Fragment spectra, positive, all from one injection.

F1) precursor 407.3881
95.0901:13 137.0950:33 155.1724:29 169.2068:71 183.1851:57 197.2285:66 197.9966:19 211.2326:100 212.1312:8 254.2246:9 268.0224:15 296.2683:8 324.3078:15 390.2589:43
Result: Ion formula C27H51O2+; adduct and structure open. This scan alone may not settle the call. Much of the strong signal is not assigned to this ion. Retention time: 2914 s.

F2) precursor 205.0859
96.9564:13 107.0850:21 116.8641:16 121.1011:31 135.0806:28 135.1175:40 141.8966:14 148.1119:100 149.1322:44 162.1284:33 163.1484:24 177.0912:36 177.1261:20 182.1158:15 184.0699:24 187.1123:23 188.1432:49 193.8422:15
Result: Ion formula probably C12H13O3+. The call may need more than this one scan. Retention time: 2946 s.

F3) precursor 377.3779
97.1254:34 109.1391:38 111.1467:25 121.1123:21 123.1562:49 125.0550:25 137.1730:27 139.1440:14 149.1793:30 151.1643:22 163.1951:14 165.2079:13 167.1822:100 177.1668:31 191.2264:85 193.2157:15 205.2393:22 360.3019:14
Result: Ion formula probably C26H49O+. This scan alone may not settle the call. Much of the strong signal is not assigned to this ion. Retention time: 2919 s.

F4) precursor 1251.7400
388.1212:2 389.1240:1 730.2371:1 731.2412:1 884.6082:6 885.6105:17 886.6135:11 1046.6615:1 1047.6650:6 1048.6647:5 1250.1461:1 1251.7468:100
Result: Ion formula probably C60H110N2NaO23+. What was isolated is the M+2 isotope of that ion. (p = 0.69). Retention time: 2933 s.

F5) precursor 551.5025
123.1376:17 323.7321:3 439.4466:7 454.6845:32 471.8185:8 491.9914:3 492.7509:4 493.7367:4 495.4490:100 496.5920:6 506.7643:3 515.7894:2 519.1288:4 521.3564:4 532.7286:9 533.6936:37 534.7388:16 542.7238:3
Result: Ion formula C35H67O4+; adduct and structure open. This scan alone may not settle the call. Retention time: 2967 s.

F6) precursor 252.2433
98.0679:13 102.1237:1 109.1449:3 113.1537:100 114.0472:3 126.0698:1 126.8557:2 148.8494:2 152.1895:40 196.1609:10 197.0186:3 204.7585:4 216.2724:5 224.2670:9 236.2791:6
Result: Ion formula C15H30N3+; adduct and structure open. This scan alone may not settle the call. Much of the strong signal is not assigned to this ion. Retention time: 2938 s.

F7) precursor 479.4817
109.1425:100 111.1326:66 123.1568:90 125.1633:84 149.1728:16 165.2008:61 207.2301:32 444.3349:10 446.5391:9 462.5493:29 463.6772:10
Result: Ion formula probably C32H63O2+. This scan alone may not settle the call. Much of the strong signal is not assigned to this ion. Retention time: 2954 s.

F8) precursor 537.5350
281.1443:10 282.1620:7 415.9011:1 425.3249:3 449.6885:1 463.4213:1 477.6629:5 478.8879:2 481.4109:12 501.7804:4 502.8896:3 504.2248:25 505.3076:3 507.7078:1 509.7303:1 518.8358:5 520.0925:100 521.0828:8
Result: Ion formula probably C34H69N2O2+. This scan alone may not settle the call. Retention time: 2930 s.

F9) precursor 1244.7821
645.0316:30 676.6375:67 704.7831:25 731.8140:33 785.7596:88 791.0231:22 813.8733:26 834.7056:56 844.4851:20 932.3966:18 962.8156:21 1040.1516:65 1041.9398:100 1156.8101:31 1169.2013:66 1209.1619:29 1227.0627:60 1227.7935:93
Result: Ion formula probably C60H114N3O23+. This ion alone may not settle the call. Much of the strong signal is not assigned to this ion. Retention time: 2930 s.

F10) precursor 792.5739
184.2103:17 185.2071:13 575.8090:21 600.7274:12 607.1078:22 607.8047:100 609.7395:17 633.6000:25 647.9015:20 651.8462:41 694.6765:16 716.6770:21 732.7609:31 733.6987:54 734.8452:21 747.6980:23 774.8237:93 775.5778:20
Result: Ion formula probably C42H83NO10P+. Much of the strong signal is not assigned to this ion. Retention time: 2936 s.

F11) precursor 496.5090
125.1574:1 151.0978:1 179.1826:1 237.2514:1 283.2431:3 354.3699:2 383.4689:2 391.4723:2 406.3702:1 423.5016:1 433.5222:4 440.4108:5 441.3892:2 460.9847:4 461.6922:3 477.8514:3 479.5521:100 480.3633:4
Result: Ion formula probably C32H66NO2+. This scan alone may not settle the call. Much of the strong signal is not assigned to this ion. Retention time: 2932 s.

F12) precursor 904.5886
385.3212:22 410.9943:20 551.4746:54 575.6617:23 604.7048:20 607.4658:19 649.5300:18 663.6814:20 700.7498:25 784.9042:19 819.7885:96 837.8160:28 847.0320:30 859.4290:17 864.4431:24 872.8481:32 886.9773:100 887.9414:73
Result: Ion formula probably C47H87NO13P+. Much of the strong signal is not assigned to this ion. Retention time: 2968 s.

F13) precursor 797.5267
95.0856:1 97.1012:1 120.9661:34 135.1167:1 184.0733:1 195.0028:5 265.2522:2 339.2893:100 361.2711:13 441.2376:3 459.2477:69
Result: Ion formula probably C42H79NaO10P+. Retention time: 2962 s.
Annotated peaks: m/z 361.2711 C21H38NaO3+; m/z 339.2893 C21H39O3+; m/z 195.0028 C3H9NaO6P+

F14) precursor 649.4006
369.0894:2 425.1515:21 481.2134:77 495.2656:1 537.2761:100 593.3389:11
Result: Losses from the precursor: C4H8 to 593.3389. Ranked ion formulas (unconfirmed): C40H58O5P+ (score 0.20, explains 100%). Retention time: 2967 s.

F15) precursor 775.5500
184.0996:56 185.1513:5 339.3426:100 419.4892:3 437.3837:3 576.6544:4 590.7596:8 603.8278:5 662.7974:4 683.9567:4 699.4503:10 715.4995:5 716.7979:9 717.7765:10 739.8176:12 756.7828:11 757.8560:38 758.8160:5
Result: Ion formula probably C42H80O10P+. This scan alone may not settle the call. Much of the strong signal is not assigned to this ion. Retention time: 2940 s.

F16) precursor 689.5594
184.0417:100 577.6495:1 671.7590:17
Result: Ion formula probably C38H78N2O6P+. This scan alone may not settle the call. Much of the strong signal is not assigned to this ion. Retention time: 2942 s.

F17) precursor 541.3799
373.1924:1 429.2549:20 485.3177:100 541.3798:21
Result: Ion formula probably C34H54O3P+. (p = 0.52). Retention time: 2957 s.
Annotated peaks: m/z 541.3798 C34H54O3P+ (precursor); m/z 485.3177 C30H46O3P+ (C4H8 lost); m/z 429.2549 C26H38O3P+

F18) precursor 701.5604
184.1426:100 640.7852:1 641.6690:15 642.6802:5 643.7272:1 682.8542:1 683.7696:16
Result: Ion formula probably C39H78N2O6P+. This scan alone may not settle the call. Much of the strong signal is not assigned to this ion. Retention time: 2933 s.

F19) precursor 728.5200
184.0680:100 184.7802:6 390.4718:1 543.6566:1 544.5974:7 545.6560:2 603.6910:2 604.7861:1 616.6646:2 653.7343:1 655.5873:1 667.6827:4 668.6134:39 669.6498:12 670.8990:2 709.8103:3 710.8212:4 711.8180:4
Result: Ion formula probably C40H75NO8P+. Much of the strong signal is not assigned to this ion. Retention time: 2965 s.

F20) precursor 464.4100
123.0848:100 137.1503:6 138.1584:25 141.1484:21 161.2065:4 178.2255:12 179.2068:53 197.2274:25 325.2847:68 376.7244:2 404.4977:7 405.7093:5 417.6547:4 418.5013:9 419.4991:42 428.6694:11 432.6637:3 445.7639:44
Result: Ion formula C29H54NO3+; adduct and structure open. This scan alone may not settle the call. Much of the strong signal is not assigned to this ion. Retention time: 2955 s.

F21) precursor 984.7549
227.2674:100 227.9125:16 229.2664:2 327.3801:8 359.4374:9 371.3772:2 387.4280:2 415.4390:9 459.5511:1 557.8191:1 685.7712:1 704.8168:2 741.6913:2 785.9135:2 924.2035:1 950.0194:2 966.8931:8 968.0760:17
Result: Ion formula probably C52H106NO15+. This scan alone may not settle the call. Much of the strong signal is not assigned to this ion. Retention time: 2927 s.

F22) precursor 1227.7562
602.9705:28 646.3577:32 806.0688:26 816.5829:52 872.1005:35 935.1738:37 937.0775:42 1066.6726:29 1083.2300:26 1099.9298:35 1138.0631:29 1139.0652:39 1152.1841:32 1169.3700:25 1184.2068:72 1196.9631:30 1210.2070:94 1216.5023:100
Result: Ion formula probably C60H111N2O23+. This ion alone may not settle the call. Much of the strong signal is not assigned to this ion. Retention time: 2922 s.

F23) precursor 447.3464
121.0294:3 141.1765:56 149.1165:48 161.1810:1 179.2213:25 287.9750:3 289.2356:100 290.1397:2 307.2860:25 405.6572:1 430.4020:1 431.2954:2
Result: Ion formula probably C28H47O4+. This scan alone may not settle the call. (p = 0.90). Retention time: 2957 s.
Annotated peaks: m/z 289.2356 C16H33O4+; m/z 149.1165 C7H17O3+

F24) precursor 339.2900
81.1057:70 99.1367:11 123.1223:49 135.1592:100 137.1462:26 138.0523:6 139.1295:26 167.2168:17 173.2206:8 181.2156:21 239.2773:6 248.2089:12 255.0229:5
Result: Ion formula C21H39O3+; adduct and structure open. This scan alone may not settle the call. Much of the strong signal is not assigned to this ion. Retention time: 2938 s.

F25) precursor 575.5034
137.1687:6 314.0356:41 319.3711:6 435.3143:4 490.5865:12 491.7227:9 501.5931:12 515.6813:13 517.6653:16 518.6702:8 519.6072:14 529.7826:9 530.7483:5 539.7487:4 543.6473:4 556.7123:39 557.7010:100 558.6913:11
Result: Ion formula C37H67O4+; adduct and structure open. This scan alone may not settle the call. Much of the strong signal is not assigned to this ion. Retention time: 2933 s.

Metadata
Source: Homo sapiens
Instrument: LTQ Orbitrap Velos
Run details: treatment: mock infection; material: primary human airway epithelial cells; method: lipidomics LC-MS/MS positive mode, HSS T3 column, LTQ Orbitrap Velos; time: 48 h
Project: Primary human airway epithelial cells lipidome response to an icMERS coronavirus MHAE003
